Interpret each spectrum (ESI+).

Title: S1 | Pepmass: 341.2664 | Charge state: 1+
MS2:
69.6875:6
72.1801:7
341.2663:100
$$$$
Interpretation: The ion is C18H38NaO4+. This ion alone may not settle the call. The spectrum may be mixed. Retention time: 178 s. Energy setting: 30.

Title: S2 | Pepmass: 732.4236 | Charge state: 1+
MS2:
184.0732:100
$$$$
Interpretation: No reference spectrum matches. Candidate ion formulas, none certain: C41H63ClNO8+ 0.10. The spectrum may be mixed. Retention time: 178 s. Energy setting: 30.

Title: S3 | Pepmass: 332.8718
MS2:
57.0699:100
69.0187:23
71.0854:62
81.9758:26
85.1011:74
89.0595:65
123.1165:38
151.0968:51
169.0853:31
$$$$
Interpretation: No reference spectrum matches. Formula: undetermined. Low-mass fragments fit 123.1165 C9H15+, 89.0595 C4H9O2+, 85.1011 C6H13+, 71.0854 C5H11+, 57.0699 C4H9+. Commonly read as 89.0595 (polyethylene glycol unit), though other structures fit. The spectrum may be mixed. Retention time: 198 s. Energy setting: 30.

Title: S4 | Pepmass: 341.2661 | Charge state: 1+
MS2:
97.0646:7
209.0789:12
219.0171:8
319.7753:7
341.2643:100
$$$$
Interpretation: The ion is C18H38NaO4+. This ion alone may not settle the call. The spectrum may be mixed. Retention time: 184 s. Energy setting: 30.

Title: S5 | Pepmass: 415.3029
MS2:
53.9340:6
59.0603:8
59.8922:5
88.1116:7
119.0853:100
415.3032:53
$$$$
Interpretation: C21H44NaO6+; most likely C21H44O6 as [M+Na]+. No structure assigned. Class: Organooxygen compounds. This ion alone may not settle the call. The spectrum may be mixed. Retention time: 148 s. Energy setting: 30.
Annotated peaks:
119.0853: C9H11+
415.3032: C21H44NaO6+ (precursor)

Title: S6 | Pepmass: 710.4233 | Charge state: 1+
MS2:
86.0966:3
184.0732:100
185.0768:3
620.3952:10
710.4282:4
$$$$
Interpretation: Tentatively CCCCCOC(=O)CCCCCCC(=O)OCC(COP(=O)([O-])OCC[N+](C)(C)C)OC(=O)CCCCCCC(=O)OCCCCC or a related isomer (C34H64NO12P, [M+H]+). Class: Glycerophospholipids. Retention time: 177 s. Energy setting: 30.
Structure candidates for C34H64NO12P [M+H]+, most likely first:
26% CCCCCOC(=O)CCCCCCC(=O)OCC(COP(=O)([O-])OCC[N+](C)(C)C)OC(=O)CCCCCCC(=O)OCCCCC
3% CCCCCCCCOC(=O)CCCCCCCC(=O)OCC(COP(=O)([O-])OCC[N+](C)(C)C)OC(=O)CCCCCCCC(=O)O (in silico)
71% not listed
Annotated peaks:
184.0732: C5H15NO4P+
710.4282: C34H65NO12P+ (precursor)

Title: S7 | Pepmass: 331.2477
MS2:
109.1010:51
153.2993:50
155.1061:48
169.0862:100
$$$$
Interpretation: The ion is C18H35O5+. The spectrum may be mixed. Retention time: 136 s. Energy setting: 30.
Annotated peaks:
109.1010: C8H13+
155.1061: C9H15O2+
169.0862: C9H13O3+

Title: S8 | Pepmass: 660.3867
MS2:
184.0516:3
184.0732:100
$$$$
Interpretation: Ion formula probably C33H59NO10P+. Retention time: 181 s. Energy setting: 30.
Annotated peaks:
184.0732: C5H15NO4P+

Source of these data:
Source: Caenorhabditis elegans
Mass spectrometer: Thermo Orbitrap ID-X Tribrid
Time: day 1 adult
Method: positive mode lipidomics, C18
Genotype: osm-8(dr170) mutant
Material: whole worms (day 1 adults)
Medium: NGM plates with OP50, 51 mM NaCl
Sample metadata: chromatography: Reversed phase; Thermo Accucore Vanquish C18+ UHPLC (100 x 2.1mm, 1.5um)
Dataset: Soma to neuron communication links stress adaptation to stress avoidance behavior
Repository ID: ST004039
